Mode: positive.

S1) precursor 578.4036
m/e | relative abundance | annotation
114.093 | 3 | C6H12NO+
145.099 | 2 | 
147.117 | 1 | C11H15+
161.133 | 4 | C12H17+
255.210 | 10 | C19H27+
256.212 | 5 | 
273.220 | 3 | C19H29O+
435.271 | 5 | C25H39O6+
436.276 | 2 | 
560.392 | 12 | C33H54NO6+
561.395 | 3 | 
578.403 | 100 | precursor
Best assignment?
[M+H]+ of C33H55NO7; probably CC1CCC2(NC1)OC1CC3C4CCC5CC(OC6OC(CO)C(O)C(O)C6O)CCC5(C)C4CCC3(C)C1C2C or a near isomer. Class: Steroids and steroid derivatives. Confidence 0.71. It comes off at 3.5 min.
Possible structures for C33H55NO7 [M+H]+ (probability): CC1CCC2(NC1)OC1CC3C4CCC5CC(OC6OC(CO)C(O)C(O)C6O)CCC5(C)C4CCC3(C)C1C2C: 71% | not listed: 29%

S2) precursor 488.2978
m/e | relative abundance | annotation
337.250 | 3 | 
412.280 | 3 | 
413.267 | 8 | 
414.270 | 2 | 
430.295 | 3 | 
470.285 | 4 | C26H41NNaO5+
471.283 | 2 | 
488.297 | 100 | precursor
Which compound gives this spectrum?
[M+Na]+ of C26H43NO6; best candidate, uncertain: glycocholic acid, CC(CCC(=O)NCC(=O)O)C1CCC2C3C(O)CC4CC(O)CCC4(C)C3CC(O)C12C. Confidence 0.58. It comes off at 4.2 min.
Possible structures for C26H43NO6 [M+Na]+ (probability): glycocholic acid, CC(CCC(=O)NCC(=O)O)C1CCC2C3C(O)CC4CC(O)CCC4(C)C3CC(O)C12C: 58% | CC(CCC(=O)NCC(=O)O)C1CCC2C3CC(O)C4CC(O)CCC4(C)C3CC(O)C12C: 4% | not listed: 38%

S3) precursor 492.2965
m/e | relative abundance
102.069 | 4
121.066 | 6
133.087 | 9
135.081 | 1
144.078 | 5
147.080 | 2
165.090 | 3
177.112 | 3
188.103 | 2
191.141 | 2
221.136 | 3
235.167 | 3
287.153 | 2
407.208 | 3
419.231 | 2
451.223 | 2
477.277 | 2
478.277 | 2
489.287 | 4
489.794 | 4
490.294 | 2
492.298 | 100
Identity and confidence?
Formula candidates: C27H42NO7+ 0.19; C24H46NO7S+ 0.11. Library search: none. It comes off at 6.4 min.

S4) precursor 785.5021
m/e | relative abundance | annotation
111.045 | 1 | C6H7O2+
147.081 | 1 | C10H11O+
155.067 | 1 | C6H12NaO3+
199.095 | 1 | 
243.121 | 1 | 
271.153 | 1 | 
287.144 | 1 | 
306.254 | 1 | 
419.225 | 1 | 
507.278 | 1 | 
551.313 | 1 | C28H48NaO9+
785.502 | 100 | precursor
Annotation?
[M+Na]+ of C40H74O13; best candidate, uncertain: CCC(C)(C)c1ccc(OCCOCCOCCOCCOCCOCCOCCOCCOCCOCCOCCOCCO)c(C(C)(C)CC)c1. This ion alone may not settle the call. Confidence 0.64. It comes off at 6.5 min.

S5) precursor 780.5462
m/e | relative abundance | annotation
121.065 | 42 | C8H9O+
133.087 | 100 | 
147.080 | 40 | C10H11O+
149.095 | 20 | C10H13O+
165.091 | 32 | C10H13O2+
175.097 | 27 | C8H15O4+
177.112 | 48 | 
189.128 | 12 | C13H17O+
191.142 | 38 | C13H19O+
205.158 | 42 | C14H21O+
209.116 | 23 | C12H17O3+
217.159 | 22 | C15H21O+
221.140 | 15 | C10H21O5+ from *CCOCCOCCOCCOCCO
235.168 | 77 | C15H23O2+
236.174 | 19 | 
261.222 | 18 | C18H29O+ from *CCOc1ccc(C(C)(C)CC)cc1C(C)(C)CC
265.165 | 23 | C12H25O6+ from *CCOCCOCCOCCOCCOCCO
279.193 | 14 | C17H27O3+
305.245 | 61 | C20H33O2+ from *CCOCCOc1ccc(C(C)(C)CC)cc1C(C)(C)CC
306.250 | 14 | 
693.440 | 12 | C35H65O13+
780.537 | 17 | precursor
Which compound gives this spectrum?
Likely CCC(C)(C)c1ccc(OCCOCCOCCOCCOCCOCCOCCOCCOCCOCCOCCOCCO)c(C(C)(C)CC)c1 (C40H74O13, [M+NH4]+). Confidence 0.71. It comes off at 6.5 min.
Possible structures for C40H74O13 [M+NH4]+ (probability): CCC(C)(C)c1ccc(OCCOCCOCCOCCOCCOCCOCCOCCOCCOCCOCCOCCO)c(C(C)(C)CC)c1: 71% | not listed: 29%

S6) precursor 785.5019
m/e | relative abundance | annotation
133.084 | 2 | 
198.972 | 2 | C3H3O10+
785.501 | 100 | precursor
Identity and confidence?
[M+Na]+ of C40H74O13; best candidate, uncertain: CCC(C)(C)c1ccc(OCCOCCOCCOCCOCCOCCOCCOCCOCCOCCOCCOCCO)c(C(C)(C)CC)c1. This ion alone may not settle the call. Confidence 0.65. It comes off at 6.5 min.

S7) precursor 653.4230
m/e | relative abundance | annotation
171.063 | 1 | C6H12NaO4+
199.096 | 1 | C10H15O4+
200.099 | 1 | 
214.113 | 1 | 
243.122 | 1 | 
287.144 | 1 | 
653.423 | 100 | precursor
Identity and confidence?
[M+Na]+ of C34H62O10; best candidate, uncertain: CCC(C)(C)c1ccc(OCCOCCOCCOCCOCCOCCOCCOCCOCCO)c(C(C)(C)CC)c1. This ion alone may not settle the call. Confidence 0.52. It comes off at 6.6 min.

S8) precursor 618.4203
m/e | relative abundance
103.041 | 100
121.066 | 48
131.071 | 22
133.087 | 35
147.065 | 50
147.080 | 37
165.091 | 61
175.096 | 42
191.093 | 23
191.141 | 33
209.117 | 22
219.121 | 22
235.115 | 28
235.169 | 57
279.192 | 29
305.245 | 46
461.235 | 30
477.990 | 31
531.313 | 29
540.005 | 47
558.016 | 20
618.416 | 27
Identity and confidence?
Formula candidates: C32H60NO10+ 0.13. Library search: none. It comes off at 6.6 min.

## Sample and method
Listed for the study as a whole: Blanks, Standards, Soil
Material: soil
Data set: 3D Nightshades Soils, Blanks, Standards
